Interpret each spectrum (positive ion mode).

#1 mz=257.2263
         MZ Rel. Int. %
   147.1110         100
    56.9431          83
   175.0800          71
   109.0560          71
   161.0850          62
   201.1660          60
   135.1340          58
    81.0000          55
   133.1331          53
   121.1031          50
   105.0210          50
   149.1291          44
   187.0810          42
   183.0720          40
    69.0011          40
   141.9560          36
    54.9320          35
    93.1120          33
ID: Not annotated. Observed at 44.3 min.

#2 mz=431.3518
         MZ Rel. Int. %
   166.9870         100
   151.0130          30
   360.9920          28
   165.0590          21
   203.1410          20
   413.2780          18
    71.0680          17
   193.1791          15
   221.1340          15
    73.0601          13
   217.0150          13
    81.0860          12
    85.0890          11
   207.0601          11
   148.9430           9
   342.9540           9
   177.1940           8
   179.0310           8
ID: Composition C28H47O3+; not identified further. This scan alone may not settle the call. Some main peaks are unassigned, so the spectrum may be mixed. Observed at 44.3 min.

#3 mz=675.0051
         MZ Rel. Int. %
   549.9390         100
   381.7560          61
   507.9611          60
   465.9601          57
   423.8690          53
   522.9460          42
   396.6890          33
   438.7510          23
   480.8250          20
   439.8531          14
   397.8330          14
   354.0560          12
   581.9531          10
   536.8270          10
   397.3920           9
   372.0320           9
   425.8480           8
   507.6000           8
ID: Reads as inorganic or metal-containing ion. Estimated probability 0.65. Observed at 44.3 min.

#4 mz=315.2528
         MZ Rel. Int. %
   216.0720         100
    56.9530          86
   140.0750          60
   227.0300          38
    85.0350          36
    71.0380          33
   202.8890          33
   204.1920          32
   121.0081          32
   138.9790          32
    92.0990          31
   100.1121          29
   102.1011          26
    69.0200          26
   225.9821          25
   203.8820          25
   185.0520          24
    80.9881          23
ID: No confident match or formula. Observed at 44.3 min.

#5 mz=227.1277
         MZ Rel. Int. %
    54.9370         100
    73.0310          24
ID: Composition C12H19O4+; not identified further. This scan alone may not settle the call. Some main peaks are unassigned, so the spectrum may be mixed. Observed at 44.3 min.

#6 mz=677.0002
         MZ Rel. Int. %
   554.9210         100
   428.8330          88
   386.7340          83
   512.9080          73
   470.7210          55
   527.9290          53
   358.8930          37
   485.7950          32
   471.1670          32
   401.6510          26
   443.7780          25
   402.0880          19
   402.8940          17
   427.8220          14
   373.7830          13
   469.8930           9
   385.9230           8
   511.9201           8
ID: Reads as inorganic or metal-containing ion. Estimated probability 0.65. Observed at 44.3 min.

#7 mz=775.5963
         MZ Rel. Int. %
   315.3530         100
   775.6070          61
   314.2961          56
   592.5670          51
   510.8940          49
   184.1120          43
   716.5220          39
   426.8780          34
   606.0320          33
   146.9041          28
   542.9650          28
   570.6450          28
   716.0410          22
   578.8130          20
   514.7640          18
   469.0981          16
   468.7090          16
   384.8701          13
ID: Best ion formula, uncertain: C42H84N2O8P+. Some main peaks are unassigned, so the spectrum may be mixed. Observed at 44.3 min.

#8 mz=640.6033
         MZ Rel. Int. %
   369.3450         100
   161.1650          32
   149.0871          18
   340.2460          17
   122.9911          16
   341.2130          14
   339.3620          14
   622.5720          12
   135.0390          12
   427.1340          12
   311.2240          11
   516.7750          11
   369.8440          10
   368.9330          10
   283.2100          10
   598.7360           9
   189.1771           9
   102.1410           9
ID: Best ion formula, uncertain: C43H78NO2+. Some main peaks are unassigned, so the spectrum may be mixed. Observed at 44.2 min.

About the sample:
Sample origin: Homo sapiens
Instrument: Orbitrap Eclipse
Material: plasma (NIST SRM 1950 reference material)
Method: MS/MS in quadrupole linear ion trap
Study: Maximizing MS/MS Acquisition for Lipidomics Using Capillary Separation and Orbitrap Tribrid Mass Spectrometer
